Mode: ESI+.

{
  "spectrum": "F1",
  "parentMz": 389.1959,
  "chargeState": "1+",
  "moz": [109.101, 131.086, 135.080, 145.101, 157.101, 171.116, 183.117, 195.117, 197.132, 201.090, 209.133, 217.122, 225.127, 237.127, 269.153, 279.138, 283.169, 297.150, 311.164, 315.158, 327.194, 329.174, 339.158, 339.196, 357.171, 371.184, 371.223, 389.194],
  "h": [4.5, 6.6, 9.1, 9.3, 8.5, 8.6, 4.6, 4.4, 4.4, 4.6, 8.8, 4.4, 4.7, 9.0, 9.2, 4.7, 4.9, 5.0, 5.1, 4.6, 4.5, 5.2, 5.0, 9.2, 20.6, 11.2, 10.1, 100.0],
  "ion": ["C8H13+", "C10H11+", "C9H11O+", "C11H13+", "C12H13+", "C13H15+", "C14H15+", "C15H15+ (C7H14O6 lost)", "C15H17+ (C7H12O6 lost)", "C13H13O2+ (C9H16O4 lost)", "C16H17+ (C6H12O6 lost)", "C14H17O2+ (C8H12O4 lost)", "C16H17O+ (C6H12O5 lost)", "C17H17O+ (C5H12O5 lost)", "C18H21O2+ (C4H8O4 lost)", "C19H19O2+ (C3H10O4 lost)", "C19H23O2+ (C3H6O4 lost)", "", "C20H23O3+ (C2H6O3 lost)", "", "", "C20H25O4+ (C2H4O2 lost)", "C21H23O4+ (CH6O2 lost)", "", "", "", "", "C22H29O6+ precursor"]
}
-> Composition C22H29O6+; not identified further. Estimated probability 1.00. Eluted at 9.2 min.

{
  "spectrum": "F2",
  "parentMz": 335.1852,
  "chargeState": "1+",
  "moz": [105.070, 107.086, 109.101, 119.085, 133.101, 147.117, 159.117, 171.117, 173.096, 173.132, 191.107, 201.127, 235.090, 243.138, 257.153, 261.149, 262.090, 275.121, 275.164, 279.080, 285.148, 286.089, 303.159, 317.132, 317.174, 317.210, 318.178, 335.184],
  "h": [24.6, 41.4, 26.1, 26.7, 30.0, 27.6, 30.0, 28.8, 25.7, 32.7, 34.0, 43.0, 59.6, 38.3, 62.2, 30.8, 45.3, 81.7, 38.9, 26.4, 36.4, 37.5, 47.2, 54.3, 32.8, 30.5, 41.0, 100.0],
  "ion": ["C8H9+", "C8H11+", "C8H13+", "C9H11+", "C10H13+", "C11H15+ (C8H12O5 lost)", "C12H15+ (C7H12O5 lost)", "C13H15+ (C6H12O5 lost)", "C12H13O+ (C7H14O4 lost)", "C13H17+ (C6H10O5 lost)", "C12H15O2+ (C7H12O3 lost)", "C14H17O+ (C5H10O4 lost)", "", "C16H19O2+ (C3H8O3 lost)", "C17H21O2+ (C2H6O3 lost)", "C16H21O3+ (C3H6O2 lost)", "", "", "C17H23O3+ (C2H4O2 lost)", "", "C18H21O3+ (CH6O2 lost)", "", "C18H23O4+ (CH4O lost)", "", "C19H25O4+ (H2O lost)", "", "", "C19H27O5+ precursor"]
}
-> Best ion formula, uncertain: C19H27O5+. Estimated probability 0.75. Eluted at 9.2 min.

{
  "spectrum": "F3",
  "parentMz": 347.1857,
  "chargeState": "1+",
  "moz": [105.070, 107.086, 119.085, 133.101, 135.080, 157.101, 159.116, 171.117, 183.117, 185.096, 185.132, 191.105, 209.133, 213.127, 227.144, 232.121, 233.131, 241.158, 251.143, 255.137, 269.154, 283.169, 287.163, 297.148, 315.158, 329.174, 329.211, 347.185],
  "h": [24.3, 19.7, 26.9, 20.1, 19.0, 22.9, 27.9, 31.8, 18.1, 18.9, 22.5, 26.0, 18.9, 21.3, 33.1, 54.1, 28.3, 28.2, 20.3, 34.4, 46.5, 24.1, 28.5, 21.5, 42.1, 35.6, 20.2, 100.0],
  "ion": ["C8H9+", "C8H11+", "C9H11+", "C10H13+", "C9H11O+", "C12H13+ (C8H14O5 lost)", "C12H15+ (C8H12O5 lost)", "C13H15+ (C7H12O5 lost)", "C14H15+ (C6H12O5 lost)", "C13H13O+ (C7H14O4 lost)", "C14H17+ (C6H10O5 lost)", "", "C16H17+ (C4H10O5 lost)", "C15H17O+ (C5H10O4 lost)", "C16H19O+ (C4H8O4 lost)", "", "", "C17H21O+ (C3H6O4 lost)", "C18H19O+ (C2H8O4 lost)", "C17H19O2+ (C3H8O3 lost)", "C18H21O2+ (C2H6O3 lost)", "C19H23O2+ (CH2O2 + H2O lost)", "C18H23O3+ (C2H4O2 lost)", "C19H21O3+ (CH6O2 lost)", "C19H23O4+ (CH4O lost)", "C20H25O4+ (H2O lost)", "", "C20H27O5+ precursor"]
}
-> Composition C20H27O5+; not identified further. Estimated probability 0.99. Eluted at 9.5 min.
Possible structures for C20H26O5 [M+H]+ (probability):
gibberellin A4 methyl ester, C=C1CC23CC1CCC2C12CCC(O)C(C)(C(=O)O1)C2C3C(=O)OC: 8%
COC(=O)C1C2C3(C)C=CCC2(OC3=O)C2CCC3(O)CC12CC3C: 6%
COC(=O)C1C2C3(C)CCCC2(COC3=O)C2CCC3CC12CC3=O: 4%
something else: 82%

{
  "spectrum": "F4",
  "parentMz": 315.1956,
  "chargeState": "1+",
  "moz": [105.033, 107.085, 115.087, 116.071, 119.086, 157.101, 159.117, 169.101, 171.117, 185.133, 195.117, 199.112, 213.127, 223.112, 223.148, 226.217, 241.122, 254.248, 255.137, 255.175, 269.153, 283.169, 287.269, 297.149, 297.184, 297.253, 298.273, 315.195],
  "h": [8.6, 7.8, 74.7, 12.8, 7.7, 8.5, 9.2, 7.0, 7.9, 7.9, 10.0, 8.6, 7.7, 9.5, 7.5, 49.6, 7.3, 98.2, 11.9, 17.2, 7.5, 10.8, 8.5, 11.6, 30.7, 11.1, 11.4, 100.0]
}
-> Best ion formula, uncertain: C20H27O3+. Some main peaks are unassigned, so the spectrum may be mixed. Eluted at 9.5 min.

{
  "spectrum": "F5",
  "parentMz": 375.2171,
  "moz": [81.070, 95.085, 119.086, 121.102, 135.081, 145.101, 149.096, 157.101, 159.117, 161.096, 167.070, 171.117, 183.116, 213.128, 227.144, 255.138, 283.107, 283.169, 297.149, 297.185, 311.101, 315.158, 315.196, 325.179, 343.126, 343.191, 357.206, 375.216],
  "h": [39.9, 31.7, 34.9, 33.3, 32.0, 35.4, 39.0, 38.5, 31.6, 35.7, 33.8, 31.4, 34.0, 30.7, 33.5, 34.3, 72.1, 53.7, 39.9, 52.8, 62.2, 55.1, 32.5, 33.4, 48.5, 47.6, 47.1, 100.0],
  "ion": ["C6H9+", "C7H11+", "C9H11+", "C9H13+", "C9H11O+", "C11H13+", "C10H13O+", "C12H13+", "C12H15+", "C11H13O+", "C9H11O3+", "C13H15+", "C14H15+ (C8H16O5 lost)", "C15H17O+ (C7H14O4 lost)", "C16H19O+ (C6H12O4 lost)", "C17H19O2+ (C5H12O3 lost)", "", "C19H23O2+ (C3H8O3 lost)", "C19H21O3+ (C3H10O2 lost)", "C20H25O2+ (C2H6O3 lost)", "", "C19H23O4+ (C3H8O lost)", "C20H27O3+ (C2H4O2 lost)", "C21H25O3+ (CH6O2 lost)", "", "C21H27O4+ (CH4O lost)", "C22H29O4+ (H2O lost)", "C22H31O5+ precursor"]
}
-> Composition C22H31O5+; not identified further. Estimated probability 0.97. Eluted at 9.7 min.

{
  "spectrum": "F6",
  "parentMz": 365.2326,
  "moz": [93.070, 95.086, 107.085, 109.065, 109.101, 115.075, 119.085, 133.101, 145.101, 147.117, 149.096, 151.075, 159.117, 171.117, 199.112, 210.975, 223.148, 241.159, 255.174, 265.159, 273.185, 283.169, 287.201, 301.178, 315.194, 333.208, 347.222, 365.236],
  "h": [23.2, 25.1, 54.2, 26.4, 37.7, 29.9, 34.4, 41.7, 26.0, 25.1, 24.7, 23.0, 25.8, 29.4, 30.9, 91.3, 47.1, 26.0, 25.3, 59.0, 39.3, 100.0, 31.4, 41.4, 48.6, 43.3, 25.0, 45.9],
  "ion": ["C7H9+", "C7H11+", "C8H11+", "C7H9O+", "C8H13+", "C6H11O2+", "C9H11+", "C10H13+", "C11H13+", "C11H15+", "C10H13O+", "C9H11O2+", "C12H15+", "C13H15+ (C8H18O5 lost)", "C14H15O+ (C7H18O4 lost)", "", "", "", "C18H23O+ (C3H10O4 lost)", "C19H21O+ (C2H12O4 lost)", "C18H25O2+ (C3H8O3 lost)", "C19H23O2+ (C2H10O3 lost)", "C19H27O2+ (C2H6O3 lost)", "", "", "", "C21H31O4+ (H2O lost)", "C21H33O5+ precursor"]
}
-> Ion C21H33O5+, likely [M+H]+ of C21H32O5; structure open. Estimated probability 0.85. Eluted at 10.2 min.

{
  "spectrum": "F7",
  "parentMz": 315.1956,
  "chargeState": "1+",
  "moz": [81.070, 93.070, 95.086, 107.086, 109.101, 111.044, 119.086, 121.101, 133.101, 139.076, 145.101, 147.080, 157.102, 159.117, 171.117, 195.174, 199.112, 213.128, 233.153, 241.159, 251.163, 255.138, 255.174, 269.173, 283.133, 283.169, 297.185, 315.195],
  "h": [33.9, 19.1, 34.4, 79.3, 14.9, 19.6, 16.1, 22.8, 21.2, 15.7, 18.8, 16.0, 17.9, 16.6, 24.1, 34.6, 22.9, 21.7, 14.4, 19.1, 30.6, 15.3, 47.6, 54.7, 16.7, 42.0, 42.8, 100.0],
  "ion": ["C6H9+", "C7H9+", "C7H11+", "C8H11+", "C8H13+", "C6H7O2+", "C9H11+ (C11H16O3 lost)", "C9H13+ (C11H14O3 lost)", "C10H13+ (C10H14O3 lost)", "C8H11O2+ (C12H16O lost)", "C11H13+ (C9H14O3 lost)", "C10H11O+ (C10H16O2 lost)", "C12H13+ (C8H14O3 lost)", "C12H15+ (C8H12O3 lost)", "C13H15+ (C7H12O3 lost)", "C13H23O+ (C7H4O2 lost)", "C14H15O+ (C6H12O2 lost)", "C15H17O+ (C5H10O2 lost)", "C15H21O2+ (C5H6O lost)", "C17H21O+ (C3H6O2 lost)", "C15H23O3+ (C5H4 lost)", "C17H19O2+ (C3H8O lost)", "C18H23O+ (C2H4O2 lost)", "", "", "C19H23O2+ (CH4O lost)", "C20H25O2+ (H2O lost)", "C20H27O3+ precursor"]
}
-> Best ion formula, uncertain: C20H27O3+. A better scan would help confirm this. Estimated probability 0.89. Eluted at 10.3 min.
Possible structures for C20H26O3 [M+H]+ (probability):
CC(C)c1ccc2c(c1)C(=O)CC1C(C)(C(=O)O)CCCC21C: 12%
something else: 88%

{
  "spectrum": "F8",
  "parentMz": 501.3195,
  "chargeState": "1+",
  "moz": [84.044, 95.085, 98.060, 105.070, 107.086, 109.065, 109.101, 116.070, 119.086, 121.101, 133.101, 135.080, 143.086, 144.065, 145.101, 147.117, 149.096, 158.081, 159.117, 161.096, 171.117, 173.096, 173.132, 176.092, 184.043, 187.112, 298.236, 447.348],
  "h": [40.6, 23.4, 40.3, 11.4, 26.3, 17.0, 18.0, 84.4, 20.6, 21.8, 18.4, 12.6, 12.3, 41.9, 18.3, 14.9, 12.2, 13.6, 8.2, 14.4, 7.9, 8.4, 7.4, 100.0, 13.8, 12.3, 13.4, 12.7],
  "ion": ["C4H6NO+", "C7H11+", "C5H8NO+", "C8H9+", "C8H11+", "C7H9O+", "C8H13+", "C5H10NO2+", "C9H11+", "C9H13+", "C10H13+", "C9H11O+", "C11H11+", "C6H10NO3+", "C11H13+", "C11H15+", "C10H13O+", "C7H12NO3+", "C12H15+", "C11H13O+", "C13H15+", "C12H13O+", "C13H17+", "C7H14NO4+", "", "C13H15O+", "", ""]
}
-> Ion C25H45N2O8+, likely [M+H]+ of C25H44N2O8; structure open. Class: Carboxylic acids and derivatives. Estimated probability 0.89. Eluted at 10.4 min.

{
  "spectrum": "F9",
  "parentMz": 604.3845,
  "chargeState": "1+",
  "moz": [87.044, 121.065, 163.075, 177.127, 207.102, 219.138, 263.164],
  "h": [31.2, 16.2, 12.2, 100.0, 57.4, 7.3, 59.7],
  "ion": ["C4H7O2+", "C8H9O+", "C10H11O2+", "C12H17O+", "C12H15O3+", "C14H19O2+", "C16H23O3+"]
}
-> [M+NH4]+ of C34H50O8, probably Cc1cc(CCC(=O)OCCOCCOCCOC(=O)CCc2cc(C)c(O)c(C(C)(C)C)c2)cc(C(C)(C)C)c1O. Class: Benzene and substituted derivatives. Estimated probability 0.85. Eluted at 10.7 min.
Possible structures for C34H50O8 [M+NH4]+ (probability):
Cc1cc(CCC(=O)OCCOCCOCCOC(=O)CCc2cc(C)c(O)c(C(C)(C)C)c2)cc(C(C)(C)C)c1O: 85%
something else: 15%

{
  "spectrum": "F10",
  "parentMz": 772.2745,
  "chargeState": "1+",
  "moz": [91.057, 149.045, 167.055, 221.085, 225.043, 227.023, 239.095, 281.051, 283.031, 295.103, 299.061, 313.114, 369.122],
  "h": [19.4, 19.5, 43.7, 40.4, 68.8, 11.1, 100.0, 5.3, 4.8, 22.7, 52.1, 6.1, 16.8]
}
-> Reads as siloxane background ion. Estimated probability 0.95. Eluted at 10.8 min.

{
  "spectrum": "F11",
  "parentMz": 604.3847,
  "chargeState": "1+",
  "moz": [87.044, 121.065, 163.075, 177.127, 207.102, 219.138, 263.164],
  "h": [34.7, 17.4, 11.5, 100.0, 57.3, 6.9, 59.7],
  "ion": ["C4H7O2+", "C8H9O+", "C10H11O2+", "C12H17O+", "C12H15O3+", "C14H19O2+", "C16H23O3+"]
}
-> [M+NH4]+ of C34H50O8, probably Cc1cc(CCC(=O)OCCOCCOCCOC(=O)CCc2cc(C)c(O)c(C(C)(C)C)c2)cc(C(C)(C)C)c1O. Class: Benzene and substituted derivatives. Estimated probability 0.85. Eluted at 10.8 min.
Possible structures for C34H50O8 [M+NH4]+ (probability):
Cc1cc(CCC(=O)OCCOCCOCCOC(=O)CCc2cc(C)c(O)c(C(C)(C)C)c2)cc(C(C)(C)C)c1O: 85%
something else: 15%

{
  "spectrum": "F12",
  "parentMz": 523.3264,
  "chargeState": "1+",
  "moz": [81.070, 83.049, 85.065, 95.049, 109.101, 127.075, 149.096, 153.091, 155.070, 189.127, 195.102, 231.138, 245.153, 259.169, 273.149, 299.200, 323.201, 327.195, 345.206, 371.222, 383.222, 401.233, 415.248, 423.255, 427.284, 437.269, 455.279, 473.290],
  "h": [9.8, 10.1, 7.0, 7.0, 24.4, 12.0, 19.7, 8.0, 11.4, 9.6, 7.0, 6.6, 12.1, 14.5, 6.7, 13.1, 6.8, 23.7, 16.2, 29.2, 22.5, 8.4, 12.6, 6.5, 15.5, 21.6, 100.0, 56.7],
  "ion": ["C6H9+", "C5H7O+", "C5H9O+", "C6H7O+", "C8H13+", "C7H11O2+", "C10H13O+", "C9H13O2+", "C8H11O3+", "C13H17O+", "C11H15O3+", "C15H19O2+", "C16H21O2+", "C17H23O2+", "C17H21O3+", "C20H27O2+", "", "", "C21H29O4+ (C8H18O4 lost)", "", "", "", "", "", "C27H39O4+ (C2H8O4 lost)", "C28H37O4+ (CH10O4 lost)", "C28H39O5+ (CH8O3 lost)", "C28H41O6+ (CH6O2 lost)"]
}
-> Ion C29H47O8+, likely [M+H]+ of C29H46O8; structure open. Estimated probability 0.87. Eluted at 10.8 min.

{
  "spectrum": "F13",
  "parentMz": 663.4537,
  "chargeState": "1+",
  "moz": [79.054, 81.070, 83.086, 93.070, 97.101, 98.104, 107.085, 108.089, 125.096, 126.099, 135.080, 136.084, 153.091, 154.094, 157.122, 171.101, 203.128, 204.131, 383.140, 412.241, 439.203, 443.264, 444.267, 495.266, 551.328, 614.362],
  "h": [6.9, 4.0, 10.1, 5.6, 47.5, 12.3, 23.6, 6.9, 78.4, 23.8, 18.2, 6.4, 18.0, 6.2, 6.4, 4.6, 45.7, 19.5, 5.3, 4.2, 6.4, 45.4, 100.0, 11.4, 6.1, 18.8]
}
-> Composition C42H64O4P+; not identified further. A better scan would help confirm this. Eluted at 10.9 min.

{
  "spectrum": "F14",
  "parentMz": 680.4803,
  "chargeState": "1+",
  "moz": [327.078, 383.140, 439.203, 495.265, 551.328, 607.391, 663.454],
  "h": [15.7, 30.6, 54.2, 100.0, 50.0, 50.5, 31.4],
  "ion": ["C18H16O4P+", "C22H24O4P+", "C26H32O4P+", "C30H40O4P+ (C12H27N lost)", "C34H48O4P+ (C8H19N lost)", "C38H56O4P+ (C4H11N lost)", "C42H64O4P+ (NH3 lost)"]
}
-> [M+NH4]+ of C42H63O4P, probably Tris(2,4-di-tert-butylphenyl)phosphate, CC(C)(C)c1ccc(OP(=O)(Oc2ccc(C(C)(C)C)cc2C(C)(C)C)Oc2ccc(C(C)(C)C)cc2C(C)(C)C)c(C(C)(C)C)c1. Estimated probability 0.84. Eluted at 10.9 min.
Possible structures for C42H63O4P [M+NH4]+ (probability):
Tris(2,4-di-tert-butylphenyl)phosphate, CC(C)(C)c1ccc(OP(=O)(Oc2ccc(C(C)(C)C)cc2C(C)(C)C)Oc2ccc(C(C)(C)C)cc2C(C)(C)C)c(C(C)(C)C)c1: 84%
something else: 16%

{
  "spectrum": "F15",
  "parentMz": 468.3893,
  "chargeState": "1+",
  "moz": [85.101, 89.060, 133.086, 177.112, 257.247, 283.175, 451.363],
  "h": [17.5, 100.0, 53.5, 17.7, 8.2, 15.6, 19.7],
  "ion": ["C6H13+", "", "", "", "C16H33O2+", "C12H27O7+ (C12H27N lost)", "C24H51O7+ (NH3 lost)"]
}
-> Ion C24H54NO7+, likely [M+NH4]+ of C24H50O7; structure open. Class: Organooxygen compounds. Estimated probability 0.82. Eluted at 10.9 min.
Possible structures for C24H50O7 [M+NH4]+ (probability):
Hexaethylene glycol monododecyl ether, CCCCCCCCCCCCOCCOCCOCCOCCOCCOCCO: 38%
CCCCCCCCCCC(C)OCCOCCOCCOCCOCCOCCO (in silico): 5%
something else: 57%

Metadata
Source given for the study: environmental samples
Instrument: Q Exactive
Material: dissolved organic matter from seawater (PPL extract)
Extract: solid phase extraction (PPL), methanol
Method: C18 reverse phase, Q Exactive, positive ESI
Data set: Lab ETNP 2017 and 2018
Accession: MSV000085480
